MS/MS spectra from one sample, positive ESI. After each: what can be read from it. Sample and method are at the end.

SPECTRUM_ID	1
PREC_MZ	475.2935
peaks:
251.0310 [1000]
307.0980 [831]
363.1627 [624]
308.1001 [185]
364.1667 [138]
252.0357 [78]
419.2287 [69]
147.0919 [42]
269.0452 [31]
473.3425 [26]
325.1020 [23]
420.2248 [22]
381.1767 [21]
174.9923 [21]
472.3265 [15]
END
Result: Ion formula probably C26H35N8O+. This ion alone may not settle the call. Much of the strong signal is not assigned to this ion. RT = 358 s

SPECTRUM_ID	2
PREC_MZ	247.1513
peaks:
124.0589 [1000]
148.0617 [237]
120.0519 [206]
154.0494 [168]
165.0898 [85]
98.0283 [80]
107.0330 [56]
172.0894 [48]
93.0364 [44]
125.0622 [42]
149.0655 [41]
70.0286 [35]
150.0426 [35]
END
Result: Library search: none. No confident formula. RT = 364 s

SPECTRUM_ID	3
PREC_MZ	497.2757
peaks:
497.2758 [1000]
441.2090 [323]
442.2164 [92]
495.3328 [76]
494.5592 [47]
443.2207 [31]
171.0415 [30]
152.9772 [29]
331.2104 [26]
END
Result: Ion formula probably C27H37N4O5+. A better scan would help confirm this. RT = 357 s

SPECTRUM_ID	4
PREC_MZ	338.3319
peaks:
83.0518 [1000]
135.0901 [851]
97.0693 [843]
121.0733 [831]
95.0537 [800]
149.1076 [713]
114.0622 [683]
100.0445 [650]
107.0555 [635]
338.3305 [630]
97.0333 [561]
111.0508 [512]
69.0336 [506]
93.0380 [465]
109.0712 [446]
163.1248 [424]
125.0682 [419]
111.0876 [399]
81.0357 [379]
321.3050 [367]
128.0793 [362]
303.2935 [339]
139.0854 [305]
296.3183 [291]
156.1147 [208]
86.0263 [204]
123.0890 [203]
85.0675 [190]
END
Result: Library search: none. No confident formula. Losses from the precursor: NH3 to 321.3050, H2O + NH3 to 303.2935. By mass alone: 69.0336 C4H5O+. RT = 406 s

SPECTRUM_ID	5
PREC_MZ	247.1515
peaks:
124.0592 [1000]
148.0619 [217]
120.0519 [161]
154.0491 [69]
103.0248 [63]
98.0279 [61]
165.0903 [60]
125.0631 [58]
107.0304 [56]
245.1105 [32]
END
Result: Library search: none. No confident formula. RT = 376 s

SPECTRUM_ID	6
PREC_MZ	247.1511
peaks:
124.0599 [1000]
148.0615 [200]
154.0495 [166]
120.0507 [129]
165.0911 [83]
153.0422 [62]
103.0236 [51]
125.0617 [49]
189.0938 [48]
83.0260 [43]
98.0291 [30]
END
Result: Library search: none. No confident formula. RT = 384 s

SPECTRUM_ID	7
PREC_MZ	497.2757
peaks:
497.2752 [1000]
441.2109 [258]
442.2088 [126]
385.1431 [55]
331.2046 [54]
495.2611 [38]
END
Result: Ion formula probably C27H37N4O5+. A better scan would help confirm this. RT = 358 s

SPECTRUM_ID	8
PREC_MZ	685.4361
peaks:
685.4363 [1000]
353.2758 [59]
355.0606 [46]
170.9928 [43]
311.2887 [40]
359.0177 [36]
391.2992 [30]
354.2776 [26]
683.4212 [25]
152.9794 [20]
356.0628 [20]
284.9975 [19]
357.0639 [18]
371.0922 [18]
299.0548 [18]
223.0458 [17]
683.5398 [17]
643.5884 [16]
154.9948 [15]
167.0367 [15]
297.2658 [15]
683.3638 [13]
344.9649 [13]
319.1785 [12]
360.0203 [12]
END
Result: Ion formula probably C42H63NaO4P+. A better scan would help confirm this. RT = 401 s

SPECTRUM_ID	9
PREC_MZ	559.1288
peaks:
559.1284 [1000] "precursor"
357.0569 [88]
223.0444 [55]
301.0461 [53]
286.9917 [50]
356.0613 [42] "C18H15ClN3OS+"
225.0448 [38]
299.0510 [38]
300.0497 [37]
224.0491 [35]
358.0591 [30]
227.0205 [28]
285.9942 [27]
284.9967 [26]
355.0605 [23]
226.0265 [21]
281.0371 [19]
283.0371 [17]
373.0862 [16]
302.0476 [15]
361.0225 [13]
226.0494 [12]
268.9799 [12]
557.4199 [11]
371.0923 [10]
228.0287 [10]
375.0749 [9]
167.0342 [7]
END
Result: Ion formula probably C26H25ClN6NaO3S+. A better scan would help confirm this. RT = 368 s.
Chance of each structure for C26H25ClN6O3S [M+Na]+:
  N#CCCN(C1CCCC1)S(=O)(=O)c1ccc(Nc2ncc3c(n2)-c2ccc(Cl)cc2NC(=O)C3)cc1 (0.08)
  [C-]#[N+]CCN(C1CCCC1)S(=O)(=O)c1ccc(Nc2ncc3c(n2)-c2ccc(Cl)cc2NC(=O)C3)cc1 (0.03)
  none of these (0.89)

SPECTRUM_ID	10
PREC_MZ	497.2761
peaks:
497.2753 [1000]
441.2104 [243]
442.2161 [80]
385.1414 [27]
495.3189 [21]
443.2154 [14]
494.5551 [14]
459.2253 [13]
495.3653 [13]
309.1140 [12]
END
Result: Ion formula probably C27H37N4O5+. A better scan would help confirm this. RT = 355 s

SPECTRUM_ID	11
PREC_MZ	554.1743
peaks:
355.0605 [1000]
223.0458 [863]
299.0499 [730]
225.0260 [539]
284.9966 [490]
356.0609 [356]
357.0592 [202]
224.0466 [175]
300.0503 [174]
281.0377 [159]
371.0921 [147] "C16H15N6O3S+"
285.9970 [130]
266.9850 [127]
301.0471 [107]
226.0265 [99]
73.0110 [93] "C3H5S+"
303.0074 [80]
207.0132 [73]
359.0192 [67]
286.9944 [66]
227.0222 [62] "C9H8ClN2O3+"
297.0692 [57]
372.0921 [53]
373.0741 [53]
91.0249 [52]
268.9641 [51]
167.0321 [51]
282.0378 [42]
END
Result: Ion formula probably C26H29ClN7O3S+. This ion alone may not settle the call. RT = 371 s

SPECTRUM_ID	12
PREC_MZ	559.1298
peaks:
559.1293 [1000] "precursor"
357.0588 [106] "C22H13O3S+"
301.0475 [58]
223.0453 [54]
225.0279 [44]
286.9945 [41] "C10H5ClN4NaO3+"
225.0409 [40]
224.0468 [36]
356.0613 [35]
227.0226 [35]
299.0494 [33]
300.0512 [32]
284.9977 [29]
358.0602 [29]
355.0600 [26]
226.0273 [26]
285.9971 [18]
302.0483 [15]
305.0066 [11]
359.0574 [10]
361.0196 [10] "C20H10ClN2OS+"
207.0134 [10]
73.0102 [8] "C3H5S+"
373.0972 [8]
281.0387 [8]
287.9952 [7]
375.0710 [7]
374.0946 [7]
END
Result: Ion formula probably C26H25ClN6NaO3S+. A better scan would help confirm this. RT = 369 s.
Chance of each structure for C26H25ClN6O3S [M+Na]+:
  N#CCCN(C1CCCC1)S(=O)(=O)c1ccc(Nc2ncc3c(n2)-c2ccc(Cl)cc2NC(=O)C3)cc1 (0.08)
  [C-]#[N+]CCN(C1CCCC1)S(=O)(=O)c1ccc(Nc2ncc3c(n2)-c2ccc(Cl)cc2NC(=O)C3)cc1 (0.03)
  none of these (0.89)

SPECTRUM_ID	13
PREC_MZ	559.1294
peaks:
559.1299 [1000] "precursor"
357.0566 [139]
225.0449 [83]
301.0435 [79]
557.4047 [70]
268.9796 [56]
286.9946 [49] "C10H5ClN4NaO3+"
557.3636 [48]
285.9920 [44] "C10H6ClN5NaS+"
226.0273 [42]
300.0504 [41] "C13H12ClN3NaO2+"
371.1571 [41] "C24H23N2S+"
299.0464 [36]
413.2616 [35]
END
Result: Ion formula probably C26H25ClN6NaO3S+. A better scan would help confirm this. RT = 366 s.
Chance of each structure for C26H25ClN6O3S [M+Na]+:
  N#CCCN(C1CCCC1)S(=O)(=O)c1ccc(Nc2ncc3c(n2)-c2ccc(Cl)cc2NC(=O)C3)cc1 (0.08)
  [C-]#[N+]CCN(C1CCCC1)S(=O)(=O)c1ccc(Nc2ncc3c(n2)-c2ccc(Cl)cc2NC(=O)C3)cc1 (0.03)
  none of these (0.89)

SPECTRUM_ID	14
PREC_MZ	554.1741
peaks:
355.0605 [1000] "C15H11N6O3S+"
223.0461 [843]
299.0490 [771]
225.0260 [609]
284.9962 [543]
356.0605 [379]
300.0500 [262]
357.0582 [181]
281.0389 [161]
301.0463 [146]
266.9850 [141]
73.0110 [139] "C3H5S+"
285.9961 [133]
207.0129 [129]
226.0262 [127] "C10H9ClNO3+"
371.0913 [124]
224.0469 [118]
303.0069 [103]
286.9935 [70] "C15H8ClO2S+"
297.0707 [69]
167.0323 [63]
227.0214 [58] "C9H8ClN2O3+"
359.0220 [57]
373.0740 [57] "C22H14ClN2O2+"
91.0257 [56]
282.0393 [55]
267.9854 [49]
149.0212 [40]
END
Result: Ion formula probably C26H29ClN7O3S+. This ion alone may not settle the call. RT = 374 s

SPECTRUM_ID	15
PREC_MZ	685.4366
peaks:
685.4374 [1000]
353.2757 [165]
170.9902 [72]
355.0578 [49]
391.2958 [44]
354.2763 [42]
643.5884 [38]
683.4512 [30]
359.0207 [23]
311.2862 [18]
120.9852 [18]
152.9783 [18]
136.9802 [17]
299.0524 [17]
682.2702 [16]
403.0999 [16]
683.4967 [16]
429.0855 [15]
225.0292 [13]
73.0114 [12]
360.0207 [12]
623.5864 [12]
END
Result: Ion formula probably C42H63NaO4P+. A better scan would help confirm this. RT = 398 s

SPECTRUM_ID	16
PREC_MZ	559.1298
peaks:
559.1296 [1000] "precursor"
357.0592 [99] "C22H13O3S+"
301.0480 [73]
223.0459 [72]
286.9947 [58] "C10H5ClN4NaO3+"
225.0375 [57]
299.0499 [52]
300.0495 [39]
227.0243 [36]
284.9966 [35]
358.0590 [35]
224.0461 [35]
355.0605 [34]
356.0606 [33]
226.0258 [22]
285.9966 [21]
373.0896 [19]
302.0484 [19]
73.0116 [18] "C3H5S+"
283.0358 [14]
281.0386 [13]
268.9826 [12]
359.0562 [11]
305.0060 [10]
91.0249 [9]
266.9870 [9]
228.0237 [8] "C10H11ClNOS+"
282.0405 [8]
END
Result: Ion formula probably C26H25ClN6NaO3S+. A better scan would help confirm this. RT = 372 s.
Chance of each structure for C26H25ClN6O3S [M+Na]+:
  N#CCCN(C1CCCC1)S(=O)(=O)c1ccc(Nc2ncc3c(n2)-c2ccc(Cl)cc2NC(=O)C3)cc1 (0.08)
  [C-]#[N+]CCN(C1CCCC1)S(=O)(=O)c1ccc(Nc2ncc3c(n2)-c2ccc(Cl)cc2NC(=O)C3)cc1 (0.03)
  none of these (0.89)

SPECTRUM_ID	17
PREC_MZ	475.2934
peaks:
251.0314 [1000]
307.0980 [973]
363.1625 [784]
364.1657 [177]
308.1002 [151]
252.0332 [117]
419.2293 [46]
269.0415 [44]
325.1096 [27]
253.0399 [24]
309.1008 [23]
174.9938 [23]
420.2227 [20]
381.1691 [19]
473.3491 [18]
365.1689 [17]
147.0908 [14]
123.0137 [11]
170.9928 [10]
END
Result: Ion formula probably C26H35N8O+. This ion alone may not settle the call. Much of the strong signal is not assigned to this ion. RT = 356 s

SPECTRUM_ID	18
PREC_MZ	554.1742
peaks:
355.0607 [1000] "C15H11N6O3S+"
223.0458 [820]
299.0495 [726]
225.0258 [546] "C10H10ClN2S+"
284.9969 [536]
356.0612 [346]
300.0494 [234]
357.0590 [218]
224.0473 [171]
281.0377 [168]
371.0922 [151] "C16H15N6O3S+"
266.9847 [129]
285.9971 [120] "C14H7ClN2OS+•"
301.0486 [120] "C14H10ClN4O2+"
226.0265 [115]
303.0078 [83]
73.0114 [78] "C3H5S+"
207.0130 [72]
286.9946 [64]
359.0192 [62]
227.0195 [60]
297.0697 [60]
372.0926 [56]
373.0801 [56]
91.0249 [49]
282.0372 [45]
167.0312 [44]
268.9675 [39]
END
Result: Ion formula probably C26H29ClN7O3S+. This ion alone may not settle the call. RT = 373 s

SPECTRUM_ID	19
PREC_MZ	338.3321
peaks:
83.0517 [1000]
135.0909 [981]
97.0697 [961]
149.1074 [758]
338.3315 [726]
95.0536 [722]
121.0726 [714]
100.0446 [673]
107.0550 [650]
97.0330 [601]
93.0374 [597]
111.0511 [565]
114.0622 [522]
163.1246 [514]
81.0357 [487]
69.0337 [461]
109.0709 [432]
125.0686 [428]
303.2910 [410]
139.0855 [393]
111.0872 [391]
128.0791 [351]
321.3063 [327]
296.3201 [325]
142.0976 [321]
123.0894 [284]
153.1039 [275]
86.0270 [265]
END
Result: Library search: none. No confident formula. Losses from the precursor: C2H2O to 296.3201. By mass alone: 69.0337 C4H5O+. RT = 405 s

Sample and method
Mass spectrometer: impact HD
Preparation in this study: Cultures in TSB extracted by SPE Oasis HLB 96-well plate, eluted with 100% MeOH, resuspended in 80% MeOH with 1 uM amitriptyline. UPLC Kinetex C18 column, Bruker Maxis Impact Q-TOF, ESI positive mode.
This injection: run type: pooled QC
Study: Human Skin Microbiome Isolates
Keywords: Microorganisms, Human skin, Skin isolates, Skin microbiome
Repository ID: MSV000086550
